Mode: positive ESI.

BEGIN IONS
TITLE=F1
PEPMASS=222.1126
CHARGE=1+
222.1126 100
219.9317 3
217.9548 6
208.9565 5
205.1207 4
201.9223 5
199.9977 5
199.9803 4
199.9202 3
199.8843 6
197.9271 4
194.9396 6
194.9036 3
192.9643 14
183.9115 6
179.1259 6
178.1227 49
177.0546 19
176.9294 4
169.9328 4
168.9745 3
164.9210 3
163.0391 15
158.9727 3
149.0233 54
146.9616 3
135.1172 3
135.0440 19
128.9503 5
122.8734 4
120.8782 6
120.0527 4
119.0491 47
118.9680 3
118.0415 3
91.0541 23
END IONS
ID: Ion C12H16NO3+, likely [M+H]+ of C12H15NO3; structure open. Estimated probability 0.80. RT = 45 s.
Annotated peaks: 91.0541: C7H7+ loss of C5H9NO3; 119.0491: C8H7O+ loss of C4H9NO2; 135.0440: C8H7O2+ loss of C4H9NO; 135.1172: C10H15+ loss of C2HNO3; 149.0233: C8H5O3+ loss of C4H11N; 163.0391: C9H7O3+ loss of C3H9N; 177.0546: C10H9O3+ loss of C2H7N; 178.1227: C11H16NO+ loss of CO2; 222.1126: C12H16NO3+ precursor

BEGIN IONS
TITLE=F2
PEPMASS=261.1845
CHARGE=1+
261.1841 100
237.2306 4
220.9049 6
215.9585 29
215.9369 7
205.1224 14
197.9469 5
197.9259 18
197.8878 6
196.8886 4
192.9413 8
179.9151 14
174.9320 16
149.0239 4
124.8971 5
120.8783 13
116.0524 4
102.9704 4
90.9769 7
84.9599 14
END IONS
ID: Ion formula probably C17H25O2+. A better scan would help confirm this. RT = 45 s

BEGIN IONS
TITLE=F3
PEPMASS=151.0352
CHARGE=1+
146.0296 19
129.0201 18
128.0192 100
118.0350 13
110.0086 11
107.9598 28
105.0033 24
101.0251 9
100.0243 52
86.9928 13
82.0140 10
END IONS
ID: Reads as magnesium adduct ion (MgC5H7N2O2+). Estimated probability 0.79. RT = 43 s

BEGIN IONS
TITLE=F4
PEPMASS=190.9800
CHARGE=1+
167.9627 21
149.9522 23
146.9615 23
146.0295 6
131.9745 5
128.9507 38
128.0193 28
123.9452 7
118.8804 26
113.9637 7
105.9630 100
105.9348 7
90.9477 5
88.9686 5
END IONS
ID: Reads as inorganic or metal-containing ion. Estimated probability 0.80. RT = 44 s

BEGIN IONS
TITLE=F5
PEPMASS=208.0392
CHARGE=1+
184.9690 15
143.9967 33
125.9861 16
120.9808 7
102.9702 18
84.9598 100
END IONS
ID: Reads as inorganic or metal-containing ion. Estimated probability 0.80. RT = 43 s

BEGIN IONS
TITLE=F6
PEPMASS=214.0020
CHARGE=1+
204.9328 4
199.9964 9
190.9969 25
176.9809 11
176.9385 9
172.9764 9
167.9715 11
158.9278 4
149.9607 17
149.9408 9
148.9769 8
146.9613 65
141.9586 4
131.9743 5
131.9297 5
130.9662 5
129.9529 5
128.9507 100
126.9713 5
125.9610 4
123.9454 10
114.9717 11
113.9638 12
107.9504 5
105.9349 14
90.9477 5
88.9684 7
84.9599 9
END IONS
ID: Reads as inorganic or metal-containing ion. Estimated probability 0.80. RT = 44 s

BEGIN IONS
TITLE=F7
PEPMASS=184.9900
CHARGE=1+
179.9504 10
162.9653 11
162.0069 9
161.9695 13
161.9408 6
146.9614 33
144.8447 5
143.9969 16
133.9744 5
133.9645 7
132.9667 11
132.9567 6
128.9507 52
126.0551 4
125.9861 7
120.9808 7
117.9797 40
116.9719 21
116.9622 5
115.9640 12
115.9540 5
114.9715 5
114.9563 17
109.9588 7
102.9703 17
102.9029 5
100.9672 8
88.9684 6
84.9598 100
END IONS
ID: Reads as inorganic or metal-containing ion. Estimated probability 0.80. RT = 45 s

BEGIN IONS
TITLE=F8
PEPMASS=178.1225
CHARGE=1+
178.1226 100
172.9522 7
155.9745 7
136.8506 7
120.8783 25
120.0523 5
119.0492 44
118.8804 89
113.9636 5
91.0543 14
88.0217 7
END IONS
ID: Ion formula probably C11H16NO+. RT = 46 s

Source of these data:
Mass spectrometer: Q Exactive
Run type: blank
Method: positive mode
Title: Marine DOM Hawaii K-Bay Survey
Keywords: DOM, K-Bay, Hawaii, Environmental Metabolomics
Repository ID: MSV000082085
